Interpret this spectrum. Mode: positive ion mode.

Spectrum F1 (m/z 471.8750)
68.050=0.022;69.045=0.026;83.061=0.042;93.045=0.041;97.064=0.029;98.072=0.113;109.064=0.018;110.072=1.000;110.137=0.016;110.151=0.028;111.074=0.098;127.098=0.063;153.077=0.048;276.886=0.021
By mass alone: 127.098 C5H11N4+, 98.072 C4H8N3+. tR 6.4 min.

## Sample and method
Sample origin: Verongula (sponge)
Sample: extract: dichloromethane-methanol (1:1); setting: Florida Keys; material: frozen sponge tissue; method: C18 reversed phase, positive ESI, Bruker ImpactII Qq-TOF
Dataset: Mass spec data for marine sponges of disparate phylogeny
Tags: Marine sponge, Natural products
